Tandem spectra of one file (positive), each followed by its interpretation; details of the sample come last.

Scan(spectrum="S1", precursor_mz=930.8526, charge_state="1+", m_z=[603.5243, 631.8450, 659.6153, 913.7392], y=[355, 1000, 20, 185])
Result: Ion formula probably C59H112NO6+. A better scan would help confirm this. Observed at 28.7 min.

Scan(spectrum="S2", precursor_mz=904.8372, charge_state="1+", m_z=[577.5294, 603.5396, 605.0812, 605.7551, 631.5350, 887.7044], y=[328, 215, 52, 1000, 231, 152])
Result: Ion formula C57H110NO6+; adduct and structure open. Observed at 28.6 min.

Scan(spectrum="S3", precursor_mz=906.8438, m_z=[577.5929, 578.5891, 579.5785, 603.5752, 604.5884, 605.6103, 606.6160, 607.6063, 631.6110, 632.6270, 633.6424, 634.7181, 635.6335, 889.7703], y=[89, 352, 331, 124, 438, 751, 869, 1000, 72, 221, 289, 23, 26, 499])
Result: Ion formula probably C57H110NO6+. The selected precursor is its M+2 isotope peak. Observed at 28.7 min.

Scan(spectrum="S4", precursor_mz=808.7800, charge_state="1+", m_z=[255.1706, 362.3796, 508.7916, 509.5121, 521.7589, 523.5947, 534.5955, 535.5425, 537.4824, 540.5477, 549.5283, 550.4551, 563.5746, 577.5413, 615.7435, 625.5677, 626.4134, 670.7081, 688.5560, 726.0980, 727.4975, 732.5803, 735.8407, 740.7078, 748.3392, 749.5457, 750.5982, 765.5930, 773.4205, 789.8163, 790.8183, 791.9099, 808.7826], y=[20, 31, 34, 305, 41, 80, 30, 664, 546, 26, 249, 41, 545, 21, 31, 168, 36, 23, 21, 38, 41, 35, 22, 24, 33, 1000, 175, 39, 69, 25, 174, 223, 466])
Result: Ion formula probably C51H102NO5+. A better scan would help confirm this. Observed at 28.6 min.

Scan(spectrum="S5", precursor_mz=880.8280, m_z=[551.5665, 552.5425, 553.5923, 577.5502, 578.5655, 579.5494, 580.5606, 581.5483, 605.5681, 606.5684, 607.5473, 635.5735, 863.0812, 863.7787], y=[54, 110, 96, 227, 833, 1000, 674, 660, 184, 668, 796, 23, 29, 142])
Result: Ion formula probably C55H108NO6+. The selected precursor is its M+2 isotope peak. Observed at 28.7 min.

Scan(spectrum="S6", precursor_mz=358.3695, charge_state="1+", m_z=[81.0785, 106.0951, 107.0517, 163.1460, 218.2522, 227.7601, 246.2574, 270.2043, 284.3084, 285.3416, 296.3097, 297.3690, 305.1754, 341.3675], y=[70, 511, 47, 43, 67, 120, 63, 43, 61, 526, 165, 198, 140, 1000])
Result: Ion formula C22H48NO2+; adduct and structure open. Observed at 28.8 min.

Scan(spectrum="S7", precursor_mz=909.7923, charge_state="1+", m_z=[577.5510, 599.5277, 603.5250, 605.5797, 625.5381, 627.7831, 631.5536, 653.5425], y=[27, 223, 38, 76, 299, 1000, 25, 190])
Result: Ion formula probably C57H106NaO6+. Observed at 28.7 min.

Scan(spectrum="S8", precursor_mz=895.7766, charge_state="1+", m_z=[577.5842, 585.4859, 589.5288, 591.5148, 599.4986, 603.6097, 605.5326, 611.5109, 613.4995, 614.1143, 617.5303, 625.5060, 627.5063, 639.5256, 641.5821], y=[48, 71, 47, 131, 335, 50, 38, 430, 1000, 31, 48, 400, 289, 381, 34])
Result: Ion formula C56H104NaO6+; adduct and structure open. A better scan would help confirm this. Much of the strong signal is not assigned to this ion. Observed at 28.5 min.

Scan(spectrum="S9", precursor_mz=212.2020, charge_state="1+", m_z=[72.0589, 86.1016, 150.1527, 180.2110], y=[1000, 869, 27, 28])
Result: Ion formula probably C13H26NO+. Much of the strong signal is not assigned to this ion. Observed at 28.6 min.

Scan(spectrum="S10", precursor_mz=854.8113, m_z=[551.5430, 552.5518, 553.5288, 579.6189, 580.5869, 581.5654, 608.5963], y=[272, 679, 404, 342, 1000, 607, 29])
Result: Ion formula probably C53H106NO6+. The selected precursor is its M+2 isotope peak. Observed at 28.7 min.

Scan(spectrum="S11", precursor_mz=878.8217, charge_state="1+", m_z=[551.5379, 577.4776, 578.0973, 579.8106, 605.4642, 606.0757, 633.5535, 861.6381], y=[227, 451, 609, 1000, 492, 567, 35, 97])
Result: Ion formula probably C55H108NO6+. Much of the strong signal is not assigned to this ion. Observed at 28.7 min.

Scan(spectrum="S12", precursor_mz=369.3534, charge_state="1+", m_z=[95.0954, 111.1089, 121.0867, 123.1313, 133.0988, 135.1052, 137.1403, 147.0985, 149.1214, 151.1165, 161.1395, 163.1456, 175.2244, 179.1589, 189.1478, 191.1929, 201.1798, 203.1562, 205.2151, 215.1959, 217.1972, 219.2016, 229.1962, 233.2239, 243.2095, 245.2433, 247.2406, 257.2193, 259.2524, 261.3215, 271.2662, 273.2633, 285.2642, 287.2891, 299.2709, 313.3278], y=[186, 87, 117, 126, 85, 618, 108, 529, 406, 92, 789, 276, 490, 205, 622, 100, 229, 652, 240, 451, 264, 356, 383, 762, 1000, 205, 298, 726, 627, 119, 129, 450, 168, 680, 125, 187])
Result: Ion formula probably C27H45+. A better scan would help confirm this. Much of the strong signal is not assigned to this ion. Observed at 28.6 min.

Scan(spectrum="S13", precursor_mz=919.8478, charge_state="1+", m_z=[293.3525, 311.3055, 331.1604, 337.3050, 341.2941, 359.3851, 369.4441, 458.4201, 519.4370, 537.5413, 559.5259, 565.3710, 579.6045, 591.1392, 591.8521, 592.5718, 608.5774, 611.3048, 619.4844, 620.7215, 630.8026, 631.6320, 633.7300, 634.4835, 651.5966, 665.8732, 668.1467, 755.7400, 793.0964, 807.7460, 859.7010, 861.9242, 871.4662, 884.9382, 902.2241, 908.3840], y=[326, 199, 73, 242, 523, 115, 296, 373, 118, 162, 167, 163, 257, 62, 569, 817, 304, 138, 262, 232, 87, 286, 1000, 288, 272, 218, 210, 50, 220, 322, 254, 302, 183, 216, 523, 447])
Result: Ion formula probably C57H111N2O6+. Another ion of the same compound would help confirm this. Observed at 28.7 min.

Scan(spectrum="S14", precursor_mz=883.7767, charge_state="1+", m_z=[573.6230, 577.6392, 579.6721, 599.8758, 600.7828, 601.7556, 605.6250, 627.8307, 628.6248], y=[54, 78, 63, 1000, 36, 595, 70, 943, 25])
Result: Ion formula C55H104NaO6+; adduct and structure open. A better scan would help confirm this. Much of the strong signal is not assigned to this ion. Observed at 28.7 min.

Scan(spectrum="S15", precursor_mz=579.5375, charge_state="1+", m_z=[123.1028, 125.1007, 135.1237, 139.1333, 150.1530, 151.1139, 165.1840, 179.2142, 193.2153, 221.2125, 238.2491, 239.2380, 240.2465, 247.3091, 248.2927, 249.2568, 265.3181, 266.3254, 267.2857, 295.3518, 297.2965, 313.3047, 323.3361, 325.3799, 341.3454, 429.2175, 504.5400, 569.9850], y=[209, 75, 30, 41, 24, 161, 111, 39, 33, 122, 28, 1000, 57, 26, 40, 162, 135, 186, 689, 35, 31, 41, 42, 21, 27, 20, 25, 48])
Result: Ion formula probably C37H71O4+. Much of the strong signal is not assigned to this ion. Observed at 28.8 min.

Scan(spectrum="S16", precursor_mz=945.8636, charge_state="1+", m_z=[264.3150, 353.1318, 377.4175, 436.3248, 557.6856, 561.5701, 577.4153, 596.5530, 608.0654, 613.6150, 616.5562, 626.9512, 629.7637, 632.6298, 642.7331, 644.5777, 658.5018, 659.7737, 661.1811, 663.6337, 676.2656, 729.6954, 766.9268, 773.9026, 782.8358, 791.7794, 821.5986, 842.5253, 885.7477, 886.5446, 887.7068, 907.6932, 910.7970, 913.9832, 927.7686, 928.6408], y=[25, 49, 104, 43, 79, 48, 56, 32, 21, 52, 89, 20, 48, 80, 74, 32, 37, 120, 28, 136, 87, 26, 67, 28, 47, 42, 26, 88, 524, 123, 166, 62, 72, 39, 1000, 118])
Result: Ion formula probably C59H113N2O6+. Another ion of the same compound would help confirm this. Observed at 28.7 min.

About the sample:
Organism or sample type: Homo sapiens
Instrument: LTQ Orbitrap Velos
This injection: time: 48 h; treatment: viral protein NSP7 plasmid; material: cells; strain: HEK293T
Data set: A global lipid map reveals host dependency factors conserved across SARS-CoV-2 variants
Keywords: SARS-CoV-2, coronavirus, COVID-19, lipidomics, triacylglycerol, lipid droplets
